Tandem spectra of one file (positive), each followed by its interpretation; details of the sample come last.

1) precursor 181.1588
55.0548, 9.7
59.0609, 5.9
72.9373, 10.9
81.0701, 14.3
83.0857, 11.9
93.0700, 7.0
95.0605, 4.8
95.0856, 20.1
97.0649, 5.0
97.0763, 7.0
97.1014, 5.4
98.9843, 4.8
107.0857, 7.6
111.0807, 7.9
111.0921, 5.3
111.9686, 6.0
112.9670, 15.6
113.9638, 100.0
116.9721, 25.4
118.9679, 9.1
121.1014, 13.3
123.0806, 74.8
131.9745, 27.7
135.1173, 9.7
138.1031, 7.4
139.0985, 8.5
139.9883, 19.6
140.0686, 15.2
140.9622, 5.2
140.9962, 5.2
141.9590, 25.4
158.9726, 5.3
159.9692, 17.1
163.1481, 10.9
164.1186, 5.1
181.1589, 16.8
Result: Best ion formula, uncertain: C12H21O+. Much of the strong signal is not assigned to this ion. Retention time: 7.0 min.

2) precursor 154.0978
55.0548, 3.3
56.0500, 4.5 = C3H6N+ (C4H6N2O lost)
58.0656, 5.8 = C3H8N+ (C4H4N2O lost)
59.0608, 8.2 = C2H7N2+ (C5H5NO lost)
68.0499, 9.8 = C4H6N+ (C3H6N2O lost)
69.0451, 15.1 = C3H5N2+ (C4H7NO lost)
70.0655, 30.0 = C4H8N+ (C3H4N2O lost)
71.0607, 16.5 = C3H7N2+ (C4H5NO lost)
72.0811, 21.1 = C4H10N+ (C3H2N2O lost)
83.0605, 9.7 = C4H7N2+ (C3H5NO lost)
84.0558, 3.2
85.0761, 16.8 = C4H9N2+ (C3H3NO lost)
95.0604, 24.9 = C5H7N2+ (C2H5NO lost)
95.0856, 5.8
96.0808, 4.6 = C6H10N+ (CH2N2O lost)
97.0648, 4.1
97.0761, 15.8 = C5H9N2+ (C2H3NO lost)
98.0714, 6.3 = C4H8N3+ (C3H4O lost)
109.0761, 13.6 = C6H9N2+ (CH3NO lost)
109.1015, 3.9
110.0714, 50.2 = C5H8N3+ (C2H4O lost)
111.0792, 24.5
111.0918, 45.4 = C6H11N2+ (HNCO lost)
112.0507, 5.2 = C4H6N3O+ (C3H6 lost)
112.0871, 100.0 = C5H10N3+ (C2H2O lost)
113.0711, 7.9 = C5H9N2O+ (C2H3N lost)
113.0905, 8.6
113.1075, 11.5
114.1028, 35.4
126.1030, 4.0 = C6H12N3+ (CO lost)
127.0505, 4.0
136.0873, 26.3 = C7H10N3+ (H2O lost)
137.0907, 3.4
137.1076, 3.7
138.1028, 14.4
154.0977, 16.3 = C7H12N3O+ (precursor)
Result: [M+H]+ of C7H11N3O; best candidate, uncertain: N-Acetylhistamine, CC(=O)NCCc1c[nH]cn1. Retention time: 7.4 min.
Ranked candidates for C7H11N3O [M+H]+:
- 58% N-Acetylhistamine, CC(=O)NCCc1c[nH]cn1
- 42% not listed

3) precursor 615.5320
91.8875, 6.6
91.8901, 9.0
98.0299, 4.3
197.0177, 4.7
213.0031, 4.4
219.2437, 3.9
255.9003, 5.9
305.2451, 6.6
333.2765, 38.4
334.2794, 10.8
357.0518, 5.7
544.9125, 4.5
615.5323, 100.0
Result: Composition C38H72NaO4+; not identified further. This ion alone may not settle the call. Retention time: 7.9 min.

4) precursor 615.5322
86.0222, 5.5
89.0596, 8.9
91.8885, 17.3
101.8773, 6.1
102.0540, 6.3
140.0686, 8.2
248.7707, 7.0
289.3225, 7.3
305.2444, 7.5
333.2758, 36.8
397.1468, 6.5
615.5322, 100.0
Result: Composition C38H72NaO4+; not identified further. This ion alone may not settle the call. Retention time: 8.3 min.
